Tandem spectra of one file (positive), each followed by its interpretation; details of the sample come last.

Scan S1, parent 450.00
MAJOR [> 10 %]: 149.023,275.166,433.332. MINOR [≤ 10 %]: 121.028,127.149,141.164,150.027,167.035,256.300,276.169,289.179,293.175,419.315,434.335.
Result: Small ions: 141.164 C10H21+. Retention 720 s.

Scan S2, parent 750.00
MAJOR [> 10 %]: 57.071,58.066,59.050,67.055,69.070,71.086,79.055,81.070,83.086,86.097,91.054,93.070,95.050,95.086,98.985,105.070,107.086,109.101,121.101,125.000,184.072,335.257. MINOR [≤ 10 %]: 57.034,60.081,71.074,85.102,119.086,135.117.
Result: Small ions: 135.117 C10H15+, 109.101 C8H13+, 107.086 C8H11+, 105.070 C8H9+, 95.086 C7H11+, 93.070 C7H9+, 91.054 C7H7+, 86.097 C5H12N+, 85.102 C6H13+, 83.086 C6H11+, 81.070 C6H9+. Retention 720 s.

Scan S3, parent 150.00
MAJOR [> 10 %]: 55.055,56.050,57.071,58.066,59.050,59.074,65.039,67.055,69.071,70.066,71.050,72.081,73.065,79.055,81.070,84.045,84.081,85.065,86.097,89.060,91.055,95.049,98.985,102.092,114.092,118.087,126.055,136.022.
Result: Unknown. Retention 720 s.

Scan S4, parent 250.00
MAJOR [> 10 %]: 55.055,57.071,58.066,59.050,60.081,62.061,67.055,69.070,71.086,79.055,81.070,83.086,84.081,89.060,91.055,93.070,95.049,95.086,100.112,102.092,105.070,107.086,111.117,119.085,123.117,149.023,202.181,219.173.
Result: Small ions: 95.049 C6H7O+. Retention 721 s.

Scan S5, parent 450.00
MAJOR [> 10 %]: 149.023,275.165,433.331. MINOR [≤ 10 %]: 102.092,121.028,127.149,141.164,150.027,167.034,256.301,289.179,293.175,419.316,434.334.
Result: Small ions: 141.164 C10H21+, 127.149 C9H19+. Retention 721 s.

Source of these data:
Species named by the depositors: Water
Run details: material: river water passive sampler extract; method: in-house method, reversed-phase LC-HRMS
Tags: Network
